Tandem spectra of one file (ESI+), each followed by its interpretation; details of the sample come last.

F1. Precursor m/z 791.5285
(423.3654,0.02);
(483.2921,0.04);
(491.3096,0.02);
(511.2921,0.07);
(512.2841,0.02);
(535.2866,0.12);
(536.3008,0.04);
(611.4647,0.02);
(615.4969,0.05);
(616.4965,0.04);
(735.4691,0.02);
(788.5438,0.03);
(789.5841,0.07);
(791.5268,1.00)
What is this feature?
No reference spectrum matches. No confident formula. Losses from the precursor: C6H8O6 to 615.4969, C6H12O6 to 611.4647. Eluted at 10.9 min.

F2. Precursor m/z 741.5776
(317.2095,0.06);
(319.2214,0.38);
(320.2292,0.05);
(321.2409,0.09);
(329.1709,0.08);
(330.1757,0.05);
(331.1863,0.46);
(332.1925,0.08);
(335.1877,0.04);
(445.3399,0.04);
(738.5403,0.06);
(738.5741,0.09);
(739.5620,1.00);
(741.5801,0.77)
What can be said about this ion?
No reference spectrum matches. Candidate ion formulas, none certain: C45H77N2O6+ 0.15. Eluted at 12.7 min.

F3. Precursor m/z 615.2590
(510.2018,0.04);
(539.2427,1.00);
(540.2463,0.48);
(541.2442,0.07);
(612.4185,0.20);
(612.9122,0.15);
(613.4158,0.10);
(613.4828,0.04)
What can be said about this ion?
Tentative composition C34H40NaO9+. Confidence 0.66. Eluted at 8.8 min.
Chance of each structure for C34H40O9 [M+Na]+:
COc1cc(CC2CC#CC3CCCC34CCC(C4)Oc3cc(cc(O)c3O)C3CC(OC(=O)CO)CC2O3)ccc1O (in silico) (0.17)
other (0.83)
Assigned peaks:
539.2427 C34H35O6+ (loss of H5NaO3)
541.2442 C30H37O9+ (loss of C4H3Na)

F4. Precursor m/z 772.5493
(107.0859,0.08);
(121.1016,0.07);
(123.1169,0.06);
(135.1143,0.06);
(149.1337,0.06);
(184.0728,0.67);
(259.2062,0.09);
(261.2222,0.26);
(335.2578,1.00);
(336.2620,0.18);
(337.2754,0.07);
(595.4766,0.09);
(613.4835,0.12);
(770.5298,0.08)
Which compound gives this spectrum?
Tentatively the lipid PC 34:3;O (C42H78NO9P, [M+H]+). A better scan would help confirm this. Confidence 0.56. Eluted at 9.6 min.
Assigned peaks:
107.0859 C8H11+
121.1016 C9H13+
123.1169 C9H15+
184.0728 C5H15NO4P+
259.2062 C18H27O+
261.2222 C18H29O+
335.2578 C21H35O3+
613.4835 C39H65O5+

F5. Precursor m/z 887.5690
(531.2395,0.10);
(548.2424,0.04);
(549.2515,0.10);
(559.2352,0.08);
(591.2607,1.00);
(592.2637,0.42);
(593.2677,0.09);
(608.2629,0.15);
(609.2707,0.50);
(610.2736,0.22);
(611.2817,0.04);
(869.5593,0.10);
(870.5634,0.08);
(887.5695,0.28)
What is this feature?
Tentative composition C55H75N4O6+. This spectrum alone may not be enough to confirm it. Confidence 0.56. Eluted at 11.3 min.
Chance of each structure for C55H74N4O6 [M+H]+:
Bacteriochlorophyll B, CC=C1c2cc3[nH]c4c(c3C)C(=O)C(C(=O)OC)c4c3nc(cc4[nH]c(cc(n2)C1C)c(C(C)=O)c4C)C(C)C3CCC(=O)OCC=C(C)CCCC(C)CCCC(C)CCCC(C)C (0.10)
C=Cc1c2[nH]c(c1C)C=C1NC(=C3c4[nH]c(c(C)c4C(=O)C3C(=O)OC)C=c3[nH]c(c(C=O)c3CC)=C2)C(CCC(=O)OCC=C(C)CCCC(C)CCCC(C)CCCC(C)C)C1C (0.03)
other (0.87)
Assigned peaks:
531.2395 C33H31N4O3+
549.2515 C33H33N4O4+
559.2352 C34H31N4O4+
591.2607 C35H35N4O5+
608.2629 C35H36N4O6+•
609.2707 C35H37N4O6+
869.5593 C55H73N4O5+ (loss of H2O)
887.5695 C55H75N4O6+ (precursor)

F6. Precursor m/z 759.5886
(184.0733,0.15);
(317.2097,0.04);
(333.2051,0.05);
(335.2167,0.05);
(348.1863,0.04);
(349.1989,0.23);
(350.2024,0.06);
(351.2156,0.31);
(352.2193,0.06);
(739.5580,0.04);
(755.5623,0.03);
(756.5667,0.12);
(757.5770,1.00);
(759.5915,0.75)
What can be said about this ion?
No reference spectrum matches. Candidate ion formulas, none certain: C43H84O8P+ 0.72. Top candidate: [M+H]+ of C43H83O8P. Under C43H84O8P+: fragments: 351.2156 C20H31O5+, 349.1989 C20H29O5+, 333.2051 C20H29O4+. Eluted at 12.1 min.

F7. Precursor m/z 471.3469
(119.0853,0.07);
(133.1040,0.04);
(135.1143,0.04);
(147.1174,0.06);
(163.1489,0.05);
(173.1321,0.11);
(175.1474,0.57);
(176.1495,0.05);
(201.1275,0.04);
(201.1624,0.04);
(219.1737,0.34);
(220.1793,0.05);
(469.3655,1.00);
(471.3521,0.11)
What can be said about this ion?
The ion is C30H47O4+. Confidence 0.94. Eluted at 8.6 min.
Chance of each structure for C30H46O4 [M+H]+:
enoxolone, CC1(C(=O)O)CCC2(C)CCC3(C)C(=CC(=O)C4C5(C)CCC(O)C(C)(C)C5CCC43C)C2C1 (0.23)
Lantic acid, CC1CCC2(C(=O)O)CCC3(C)C(=CCC4C56CCC(O)(OC5)C(C)(C)C6CCC43C)C2C1C (0.06)
Gypsogenin, CC1(C)CCC2(C(=O)O)CCC3(C)C(=CCC4C5(C)CCC(O)C(C)(C=O)C5CCC43C)C2C1 (0.05)
Lantanolic acid, CC1(C)CCC2(C(=O)O)CCC3(C)C(=CCC4C56CCC(O)(OC5)C(C)(C)C6CCC43C)C2C1 (0.04)
CC1(C)CCC2(OC=O)CCC3(C)C(C(=O)CC4C5(C)CCC(=O)C(C)(C)C5CCC43C)C2C1 (0.04)
other (0.58)
Assigned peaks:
119.0853 C9H11+
147.1174 C11H15+
173.1321 C13H17+
175.1474 C13H19+
201.1275 C14H17O+
201.1624 C15H21+
219.1737 C15H23O+

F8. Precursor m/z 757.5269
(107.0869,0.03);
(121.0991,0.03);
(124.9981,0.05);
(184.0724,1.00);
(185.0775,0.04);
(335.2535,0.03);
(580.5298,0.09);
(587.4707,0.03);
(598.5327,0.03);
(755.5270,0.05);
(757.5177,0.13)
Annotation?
Tentatively the lipid SM 39:9;O2 (C44H73N2O6P, [M+H]+). Confidence 0.58. Eluted at 10.1 min.
Assigned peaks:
124.9981 C4HN2O3+
184.0724 C5H15NO4P+
757.5177 C44H74N2O6P+ (precursor)

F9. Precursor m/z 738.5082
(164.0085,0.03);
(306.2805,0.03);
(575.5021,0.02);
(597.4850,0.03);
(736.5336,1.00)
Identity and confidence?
Tentative composition C39H74NNaO8P+. A better scan would help confirm this. Much of the strong signal is not assigned to this ion. Eluted at 9.9 min.

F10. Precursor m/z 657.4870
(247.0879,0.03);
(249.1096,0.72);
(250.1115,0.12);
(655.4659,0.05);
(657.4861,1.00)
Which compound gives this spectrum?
Tentative composition C39H68NaO6+. Eluted at 12.0 min.

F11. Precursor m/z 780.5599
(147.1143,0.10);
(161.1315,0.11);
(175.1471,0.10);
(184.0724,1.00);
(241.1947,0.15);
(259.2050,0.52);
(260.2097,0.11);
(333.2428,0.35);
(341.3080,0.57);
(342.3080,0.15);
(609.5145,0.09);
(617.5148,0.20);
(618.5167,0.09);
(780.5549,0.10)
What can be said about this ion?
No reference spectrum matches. No confident formula. Low-mass fragments fit 161.1315 C12H17+. Eluted at 9.6 min.

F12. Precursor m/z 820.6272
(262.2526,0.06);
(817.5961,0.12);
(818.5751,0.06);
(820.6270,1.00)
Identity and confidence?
Tentative composition C46H87NNaO9+. A better scan would help confirm this. Eluted at 11.7 min.

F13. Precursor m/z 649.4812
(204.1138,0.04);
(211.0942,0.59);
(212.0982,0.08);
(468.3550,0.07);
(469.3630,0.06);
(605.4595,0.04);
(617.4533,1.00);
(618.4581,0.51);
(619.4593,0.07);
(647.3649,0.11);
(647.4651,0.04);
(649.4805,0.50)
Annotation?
C40H66NaO5+; most likely C40H66O5 as [M+Na]+. No structure assigned. Class: Prenol lipids. Confidence 0.89. Eluted at 11.0 min.
Assigned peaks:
211.0942 C9H16NaO4+
469.3630 C29H50NaO3+
617.4533 C39H62NaO4+ (loss of CH4O)
618.4581 C39H63NaO4+•
649.4805 C40H66NaO5+ (precursor)

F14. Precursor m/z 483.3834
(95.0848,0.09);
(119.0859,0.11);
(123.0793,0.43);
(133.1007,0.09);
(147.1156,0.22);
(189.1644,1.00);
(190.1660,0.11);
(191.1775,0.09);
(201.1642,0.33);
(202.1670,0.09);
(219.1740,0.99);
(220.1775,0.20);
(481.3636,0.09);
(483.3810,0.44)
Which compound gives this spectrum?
C32H51O3+; most likely C32H50O3 as [M+H]+. No structure assigned. Confidence 0.79. Eluted at 9.8 min.
Assigned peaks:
95.0848 C7H11+
119.0859 C9H11+
123.0793 C8H11O+
133.1007 C10H13+
189.1644 C14H21+
201.1642 C15H21+
219.1740 C15H23O+
483.3810 C32H51O3+ (precursor)

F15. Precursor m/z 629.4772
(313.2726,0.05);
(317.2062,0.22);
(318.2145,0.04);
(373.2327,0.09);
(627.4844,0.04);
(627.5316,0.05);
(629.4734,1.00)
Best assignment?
Tentative composition C37H66NaO6+. A better scan would help confirm this. Eluted at 10.8 min.

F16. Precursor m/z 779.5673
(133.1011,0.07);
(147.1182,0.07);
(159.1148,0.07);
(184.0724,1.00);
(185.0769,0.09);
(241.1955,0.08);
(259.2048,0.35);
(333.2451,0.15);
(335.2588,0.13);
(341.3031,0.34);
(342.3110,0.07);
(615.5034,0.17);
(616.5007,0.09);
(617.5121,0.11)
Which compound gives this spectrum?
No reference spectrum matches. No confident formula. Losses from the precursor: C6H10O5 to 617.5121. Low-mass fragments fit 133.1011 C10H13+. Eluted at 9.6 min.

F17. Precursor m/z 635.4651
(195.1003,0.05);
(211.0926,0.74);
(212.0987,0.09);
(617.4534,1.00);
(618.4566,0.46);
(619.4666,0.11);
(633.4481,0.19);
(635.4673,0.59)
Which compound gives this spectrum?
Tentative composition C39H64NaO5+. Eluted at 10.3 min.
Assigned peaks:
195.1003 C11H15O3+
211.0926 C9H16NaO4+
617.4534 C39H62NaO4+ (loss of H2O)
635.4673 C39H64NaO5+ (precursor)

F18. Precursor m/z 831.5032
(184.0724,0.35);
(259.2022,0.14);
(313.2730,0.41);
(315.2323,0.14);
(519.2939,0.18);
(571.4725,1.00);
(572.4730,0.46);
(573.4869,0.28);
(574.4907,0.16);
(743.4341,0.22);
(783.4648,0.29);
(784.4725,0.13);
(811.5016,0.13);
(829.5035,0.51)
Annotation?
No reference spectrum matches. No confident formula. Eluted at 9.1 min.

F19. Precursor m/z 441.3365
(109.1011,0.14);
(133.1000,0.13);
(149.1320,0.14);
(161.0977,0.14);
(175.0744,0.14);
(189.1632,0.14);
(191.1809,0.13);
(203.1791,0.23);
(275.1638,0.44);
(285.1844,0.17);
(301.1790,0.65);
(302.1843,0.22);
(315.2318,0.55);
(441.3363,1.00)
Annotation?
Tentative composition C29H45O3+. Confidence 0.85. Eluted at 8.3 min.
Assigned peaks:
109.1011 C8H13+
133.1000 C10H13+
149.1320 C11H17+
175.0744 C11H11O2+
189.1632 C14H21+
203.1791 C15H23+
275.1638 C17H23O3+
285.1844 C19H25O2+
301.1790 C19H25O3+
315.2318 C21H31O2+
441.3363 C29H45O3+ (precursor)

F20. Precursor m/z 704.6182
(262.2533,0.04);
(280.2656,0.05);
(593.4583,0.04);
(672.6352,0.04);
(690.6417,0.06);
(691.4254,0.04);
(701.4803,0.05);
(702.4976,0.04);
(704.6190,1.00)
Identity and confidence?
The ion is C42H83NNaO5+. Another ion of the same compound would help confirm this. Eluted at 10.1 min.

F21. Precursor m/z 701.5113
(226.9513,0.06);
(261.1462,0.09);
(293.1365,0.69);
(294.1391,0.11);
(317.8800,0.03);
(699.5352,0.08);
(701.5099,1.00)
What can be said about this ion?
C39H74O8P+; most likely C39H73O8P as [M+H]+. No structure assigned. Another ion of the same compound would help confirm this. Confidence 0.73. Eluted at 12.4 min.
Assigned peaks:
293.1365 C16H21O5+
701.5099 C39H74O8P+ (precursor)

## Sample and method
Source given for the study: food metagenome
Instrument: maXis
Preparation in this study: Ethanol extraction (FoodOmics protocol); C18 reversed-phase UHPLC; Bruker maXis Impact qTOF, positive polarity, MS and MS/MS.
Sample: method: C18 reversed-phase UHPLC, maXis Impact, positive mode; extract: ethanol; material: White tea
Project: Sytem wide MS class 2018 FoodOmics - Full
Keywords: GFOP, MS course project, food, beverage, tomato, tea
